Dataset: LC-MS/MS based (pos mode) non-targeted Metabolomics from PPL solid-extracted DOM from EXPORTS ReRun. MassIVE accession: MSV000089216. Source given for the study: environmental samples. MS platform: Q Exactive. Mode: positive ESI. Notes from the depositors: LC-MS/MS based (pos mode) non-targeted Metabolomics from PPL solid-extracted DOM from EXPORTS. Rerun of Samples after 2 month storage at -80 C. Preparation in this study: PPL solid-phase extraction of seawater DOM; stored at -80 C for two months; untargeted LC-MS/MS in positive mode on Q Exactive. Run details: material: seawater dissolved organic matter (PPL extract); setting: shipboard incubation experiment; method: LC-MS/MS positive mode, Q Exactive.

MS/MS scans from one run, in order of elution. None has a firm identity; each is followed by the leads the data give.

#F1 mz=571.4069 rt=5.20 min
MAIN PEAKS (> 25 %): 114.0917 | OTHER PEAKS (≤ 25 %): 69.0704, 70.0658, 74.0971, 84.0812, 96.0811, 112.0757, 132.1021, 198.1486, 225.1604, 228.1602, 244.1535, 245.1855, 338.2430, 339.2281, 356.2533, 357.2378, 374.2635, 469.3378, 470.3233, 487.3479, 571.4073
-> Best ion formula, uncertain: C29H55N4O7+. (p = 0.55).
Peak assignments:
69.0704 = C5H9+
70.0658 = C4H8N+
74.0971 = C4H12N+
84.0812 = C5H10N+
96.0811 = C6H10N+
112.0757 = C6H10NO+
114.0917 = C6H12NO+
132.1021 = C6H14NO2+
198.1486 = C11H20NO2+
225.1604 = C12H21N2O2+
228.1602 = C12H22NO3+
339.2281 = C18H31N2O4+
470.3233 = C24H44N3O6+
571.4073 = precursor

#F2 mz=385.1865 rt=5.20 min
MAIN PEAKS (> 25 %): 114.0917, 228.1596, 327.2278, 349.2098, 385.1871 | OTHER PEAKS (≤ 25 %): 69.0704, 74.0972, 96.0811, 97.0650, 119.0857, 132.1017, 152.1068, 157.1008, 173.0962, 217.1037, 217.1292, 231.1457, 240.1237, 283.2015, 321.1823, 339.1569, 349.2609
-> Best ion formula, uncertain: C17H31ClN2NaO4+. (p = 0.55).
Peak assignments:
74.0972 = C4H12N+
96.0811 = C6H10N+
114.0917 = C6H12NO+
228.1596 = C12H22NO3+
327.2278 = C17H31N2O4+ (loss of ClNa)
349.2098 = C17H30N2NaO4+ (loss of HCl)
385.1871 = precursor

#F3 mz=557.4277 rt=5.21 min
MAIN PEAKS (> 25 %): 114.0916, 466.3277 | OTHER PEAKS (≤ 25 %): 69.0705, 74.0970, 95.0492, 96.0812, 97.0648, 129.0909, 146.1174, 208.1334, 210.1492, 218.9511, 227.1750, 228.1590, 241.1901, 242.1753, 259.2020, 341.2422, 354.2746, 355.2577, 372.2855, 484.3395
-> By mass alone: 129.0909 C7H13O2+, 114.0916 C6H12NO+, 96.0812 C6H10N+, 95.0492 C6H7O+, 74.0970 C4H12N+. No formula scored well. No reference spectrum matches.

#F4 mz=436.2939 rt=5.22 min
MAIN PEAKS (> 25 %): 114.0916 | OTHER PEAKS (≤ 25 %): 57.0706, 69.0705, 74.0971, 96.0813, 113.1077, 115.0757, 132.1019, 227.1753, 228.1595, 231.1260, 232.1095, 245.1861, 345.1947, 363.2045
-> By mass alone: 114.0916 C6H12NO+, 74.0971 C4H12N+. No formula scored well. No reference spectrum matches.

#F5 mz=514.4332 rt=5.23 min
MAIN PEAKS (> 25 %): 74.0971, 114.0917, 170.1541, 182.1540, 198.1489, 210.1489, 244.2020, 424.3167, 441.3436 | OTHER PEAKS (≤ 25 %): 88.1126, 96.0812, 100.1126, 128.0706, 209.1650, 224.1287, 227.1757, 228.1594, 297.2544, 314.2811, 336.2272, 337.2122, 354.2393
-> By mass alone: 170.1541 C10H20NO+, 128.0706 C6H10NO2+, 114.0917 C6H12NO+, 100.1126 C6H14N+, 96.0812 C6H10N+, 88.1126 C5H14N+, 74.0971 C4H12N+. No formula scored well. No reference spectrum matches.

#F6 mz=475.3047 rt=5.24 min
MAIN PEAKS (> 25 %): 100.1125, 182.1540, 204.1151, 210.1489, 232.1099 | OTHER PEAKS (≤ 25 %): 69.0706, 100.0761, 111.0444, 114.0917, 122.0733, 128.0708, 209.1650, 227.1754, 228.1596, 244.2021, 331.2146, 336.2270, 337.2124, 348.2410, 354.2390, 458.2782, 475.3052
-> Neutral losses: NH3 to 458.2782. By mass alone: 128.0708 C6H10NO2+, 114.0917 C6H12NO+, 111.0444 C6H7O2+, 100.1125 C6H14N+, 100.0761 C5H10NO+, 69.0706 C5H9+. Formula candidates: C27H40N4NaO2+, score 0.28. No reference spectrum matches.

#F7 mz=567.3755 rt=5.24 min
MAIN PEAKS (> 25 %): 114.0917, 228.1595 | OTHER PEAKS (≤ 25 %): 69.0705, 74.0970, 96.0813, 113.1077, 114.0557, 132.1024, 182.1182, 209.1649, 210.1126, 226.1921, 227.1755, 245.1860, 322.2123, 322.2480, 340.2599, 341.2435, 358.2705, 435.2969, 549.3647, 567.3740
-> Best ion formula, uncertain: C29H51N4O7+. (p = 0.61).
Peak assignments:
96.0813 = C6H10N+
114.0917 = C6H12NO+
209.1649 = C12H21N2O+
227.1755 = C12H23N2O2+
228.1595 = C12H22NO3+
245.1860 = C12H25N2O3+
340.2599 = C18H34N3O3+
341.2435 = C18H33N2O4+
358.2705 = C18H36N3O4+
567.3740 = precursor
Ranked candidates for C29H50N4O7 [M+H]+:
0.14 CC1CC(=O)N(CCCCCC(=O)NCCCCCC(=O)NCCCCCC(=O)NCCCCCC(=O)O)C1=O (in silico)
0.86 other

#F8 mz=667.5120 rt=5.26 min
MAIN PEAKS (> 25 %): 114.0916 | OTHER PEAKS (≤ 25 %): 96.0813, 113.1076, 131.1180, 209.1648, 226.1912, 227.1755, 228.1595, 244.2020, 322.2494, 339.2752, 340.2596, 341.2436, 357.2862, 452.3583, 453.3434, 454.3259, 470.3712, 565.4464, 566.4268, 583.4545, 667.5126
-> Best ion formula, uncertain: C35H67N6O6+. (p = 0.54).
Peak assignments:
96.0813 = C6H10N+
113.1076 = C6H13N2+
114.0916 = C6H12NO+
131.1180 = C6H15N2O+
209.1648 = C12H21N2O+
226.1912 = C12H24N3O+
227.1755 = C12H23N2O2+
228.1595 = C12H22NO3+
244.2020 = C12H26N3O2+
322.2494 = C18H32N3O2+
339.2752 = C18H35N4O2+
340.2596 = C18H34N3O3+
341.2436 = C18H33N2O4+
357.2862 = C18H37N4O3+
453.3434 = C24H45N4O4+
470.3712 = C24H48N5O4+
667.5126 = precursor
Ranked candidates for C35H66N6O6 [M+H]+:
0.12 CCCCC(=O)NCCCCCC(=O)NCCCCCC(=O)NCCCCCC(=O)NCCCCCC(=O)NCCCCCC(N)=O (in silico)
0.88 other

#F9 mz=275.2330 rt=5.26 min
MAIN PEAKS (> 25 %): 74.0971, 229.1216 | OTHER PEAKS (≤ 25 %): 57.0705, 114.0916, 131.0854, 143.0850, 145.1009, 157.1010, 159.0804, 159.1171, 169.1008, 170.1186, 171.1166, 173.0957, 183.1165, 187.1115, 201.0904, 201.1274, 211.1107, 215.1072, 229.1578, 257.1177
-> The ion is C14H31N2O3+. Another ion of the same compound would help confirm this. Some main peaks are unassigned, so the spectrum may be mixed.

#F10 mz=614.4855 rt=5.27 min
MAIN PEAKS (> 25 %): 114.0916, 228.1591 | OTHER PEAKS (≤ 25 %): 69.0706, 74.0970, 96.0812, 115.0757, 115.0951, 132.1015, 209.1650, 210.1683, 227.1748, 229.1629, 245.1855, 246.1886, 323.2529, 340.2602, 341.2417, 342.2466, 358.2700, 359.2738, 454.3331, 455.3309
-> By mass alone: 114.0916 C6H12NO+, 96.0812 C6H10N+, 74.0970 C4H12N+. No formula scored well. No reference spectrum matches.

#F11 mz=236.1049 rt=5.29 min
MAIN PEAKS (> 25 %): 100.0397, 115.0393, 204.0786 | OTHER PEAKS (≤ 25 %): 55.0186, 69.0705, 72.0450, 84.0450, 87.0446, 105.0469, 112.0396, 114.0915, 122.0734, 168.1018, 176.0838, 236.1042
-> Ion C10H19ClNO3+, likely [M+H]+ of C10H18ClNO3; structure open. Class: Fatty Acyls. (p = 0.82).
Peak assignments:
69.0705 = C5H9+
87.0446 = C4H7O2+
100.0397 = C4H6NO2+
115.0393 = C5H7O3+
122.0734 = C5H13ClN+
204.0786 = C9H15ClNO2+ (loss of CH4O)
236.1042 = precursor
Ranked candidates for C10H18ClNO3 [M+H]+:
0.23 COC(=O)CCC(=O)NCCCCCCl (in silico)
0.77 other

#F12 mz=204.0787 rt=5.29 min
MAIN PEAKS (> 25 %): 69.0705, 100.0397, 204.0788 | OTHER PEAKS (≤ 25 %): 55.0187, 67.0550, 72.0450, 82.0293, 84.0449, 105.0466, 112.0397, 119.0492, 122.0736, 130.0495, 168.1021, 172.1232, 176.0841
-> Best ion formula, uncertain: C9H15ClNO2+. May be an in-source fragment. (p = 0.64).
Peak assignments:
69.0705 = C5H9+
72.0450 = C3H6NO+
84.0449 = C4H6NO+
100.0397 = C4H6NO2+
112.0397 = C5H6NO2+ (loss of C4H9Cl)
176.0841 = C8H15ClNO+ (loss of CO)
204.0788 = precursor

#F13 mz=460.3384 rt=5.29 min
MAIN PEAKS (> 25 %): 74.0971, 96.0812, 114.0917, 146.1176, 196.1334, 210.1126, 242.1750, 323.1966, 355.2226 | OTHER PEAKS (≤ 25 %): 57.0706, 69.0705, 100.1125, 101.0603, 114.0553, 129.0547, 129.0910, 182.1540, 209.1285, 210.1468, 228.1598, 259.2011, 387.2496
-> Ion C23H46N3O6+, likely [M+NH4]+ of C23H42N2O6; structure open. (p = 0.70).
Peak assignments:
57.0706 = C4H9+
69.0705 = C5H9+
74.0971 = C4H12N+
96.0812 = C6H10N+
100.1125 = C6H14N+
101.0603 = C5H9O2+
114.0553 = C5H8NO2+
114.0917 = C6H12NO+
129.0547 = C6H9O3+
129.0910 = C7H13O2+
146.1176 = C7H16NO2+
182.1540 = C11H20NO+
196.1334 = C11H18NO2+
209.1285 = C11H17N2O2+
210.1126 = C11H16NO3+
228.1598 = C12H22NO3+
242.1750 = C13H24NO3+
387.2496 = C19H35N2O6+ (loss of C4H11N)

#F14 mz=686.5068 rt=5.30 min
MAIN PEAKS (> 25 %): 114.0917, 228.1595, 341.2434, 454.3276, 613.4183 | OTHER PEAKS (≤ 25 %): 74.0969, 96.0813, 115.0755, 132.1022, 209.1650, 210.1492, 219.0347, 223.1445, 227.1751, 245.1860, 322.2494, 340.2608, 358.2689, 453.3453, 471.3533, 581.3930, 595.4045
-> Best ion formula, uncertain: C35H68N5O8+. This scan alone may not settle the call. (p = 0.72).
Peak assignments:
74.0969 = C4H12N+
96.0813 = C6H10N+
114.0917 = C6H12NO+
209.1650 = C12H21N2O+
227.1751 = C12H23N2O2+
228.1595 = C12H22NO3+
245.1860 = C12H25N2O3+
322.2494 = C18H32N3O2+
340.2608 = C18H34N3O3+
341.2434 = C18H33N2O4+
453.3453 = C24H45N4O4+
454.3276 = C24H44N3O5+
613.4183 = C31H57N4O8+ (loss of C4H11N)

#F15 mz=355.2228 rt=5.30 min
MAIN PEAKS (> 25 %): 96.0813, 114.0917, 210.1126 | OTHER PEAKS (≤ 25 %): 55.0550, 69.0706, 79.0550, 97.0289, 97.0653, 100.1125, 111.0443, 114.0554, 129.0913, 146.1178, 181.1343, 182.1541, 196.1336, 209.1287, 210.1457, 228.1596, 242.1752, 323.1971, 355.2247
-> Ion C18H31N2O5+, likely [M+H]+ of C18H30N2O5; structure open. (p = 0.89).
Peak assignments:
69.0706 = C5H9+
96.0813 = C6H10N+
97.0289 = C5H5O2+
114.0917 = C6H12NO+
129.0913 = C7H13O2+
146.1178 = C7H16NO2+
210.1126 = C11H16NO3+
242.1752 = C13H24NO3+
355.2247 = precursor
